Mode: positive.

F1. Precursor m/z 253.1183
strong (>30%): 107.0491 [C7H7O+ loss of C5H10N2O3] 130.0499 [C5H8NO3+ loss of C7H9NO] 136.0756 [C8H10NO+ loss of C4H7NO3]
medium (5-30%): 84.0445 [C4H6NO+ loss of C8H11NO3] 120.0808 [C8H10N+ loss of C4H7NO4] 147.0764 [C5H11N2O3+ loss of C7H6O] 253.1175 [C12H17N2O4+ precursor]
weak (<5%): 207.1134 [C11H15N2O2+ loss of CH2O2]
Assignment: [M+H]+ of C12H16N2O4; a weak lead is NC(CCC(=O)NCc1ccccc1O)C(=O)O or something close to it. Likely class: Carboxylic acids and derivatives. RT = 0.5 min.
Candidates for C12H16N2O4 [M+H]+, with the chance of each: NC(CCC(=O)NCc1ccc(O)cc1)C(=O)O: 0.30 | NC(CCC(=O)NCc1ccccc1O)C(=O)O: 0.07 | none of these: 0.63

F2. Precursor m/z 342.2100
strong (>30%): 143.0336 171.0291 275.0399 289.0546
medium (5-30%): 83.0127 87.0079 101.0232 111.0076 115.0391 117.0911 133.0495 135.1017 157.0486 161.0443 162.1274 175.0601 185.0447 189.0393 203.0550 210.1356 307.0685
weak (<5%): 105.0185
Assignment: By mass alone: 162.1274 C11H16N+, 135.1017 C6H15O3+, 117.0911 C6H13O2+, 115.0391 C5H7O3+, 111.0076 C5H3O3+, 101.0232 C4H5O3+, 87.0079 C3H3O3+, 83.0127 C4H3O2+. RT = 0.6 min

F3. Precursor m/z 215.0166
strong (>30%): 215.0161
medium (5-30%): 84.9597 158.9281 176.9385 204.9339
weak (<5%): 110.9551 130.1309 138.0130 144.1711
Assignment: The ion is C6H8NaO7+. Another ion of the same compound would help confirm this. RT = 0.8 min

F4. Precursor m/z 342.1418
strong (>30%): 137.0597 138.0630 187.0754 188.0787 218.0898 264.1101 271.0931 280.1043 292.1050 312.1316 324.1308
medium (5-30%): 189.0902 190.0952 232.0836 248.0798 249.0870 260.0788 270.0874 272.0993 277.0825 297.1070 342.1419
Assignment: Tentative composition C20H21O5+. What was isolated is the M+1 isotope of that ion. RT = 1.9 min

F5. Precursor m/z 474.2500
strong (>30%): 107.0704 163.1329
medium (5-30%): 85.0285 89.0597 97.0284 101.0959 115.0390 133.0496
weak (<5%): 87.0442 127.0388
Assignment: Tentative formulas, best first: C26H36NO7+ (score 0.53, explains 100%). Under C26H36NO7+: main product ions: 163.1329 C8H19O3+, 133.0496 C5H9O4+, 127.0388 C6H7O3+, 115.0390 C5H7O3+, 107.0704 C4H11O3+, 101.0959 C6H13O+, 97.0284 C5H5O2+, 87.0442 C4H7O2+, 85.0285 C4H5O2+. RT = 2.2 min

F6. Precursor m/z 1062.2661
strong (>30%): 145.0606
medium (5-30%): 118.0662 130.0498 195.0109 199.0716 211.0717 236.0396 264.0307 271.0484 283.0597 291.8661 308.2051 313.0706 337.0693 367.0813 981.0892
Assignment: By mass alone: 145.0606 C5H9N2O3+, 130.0498 C5H8NO3+. RT = 2.3 min

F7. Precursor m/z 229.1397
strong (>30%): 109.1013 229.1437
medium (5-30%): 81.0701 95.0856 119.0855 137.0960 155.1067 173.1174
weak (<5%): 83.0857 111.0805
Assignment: Not annotated. RT = 2.7 min

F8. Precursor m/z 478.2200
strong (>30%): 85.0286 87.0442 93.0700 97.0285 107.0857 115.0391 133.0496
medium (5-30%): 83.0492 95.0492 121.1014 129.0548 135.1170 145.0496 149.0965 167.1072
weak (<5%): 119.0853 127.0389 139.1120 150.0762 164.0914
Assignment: By mass alone: 167.1072 C10H15O2+, 149.0965 C10H13O+, 145.0496 C6H9O4+, 135.1170 C10H15+, 129.0548 C6H9O3+, 121.1014 C9H13+, 115.0391 C5H7O3+, 107.0857 C8H11+, 97.0285 C5H5O2+, 95.0492 C6H7O+, 93.0700 C7H9+, 87.0442 C4H7O2+, 85.0286 C4H5O2+, 83.0492 C5H7O+. Tentative formulas, best first: C21H37NO9P+ (score 0.43, explains 100%). RT = 3.1 min

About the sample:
Organism or sample type: Cucumis melo
Instrument: q-exactive
Sample: treatment: untreated seeds (control); time: 45 days plant; material: stem
Dataset: Bacterized plants 2 - control and 3610
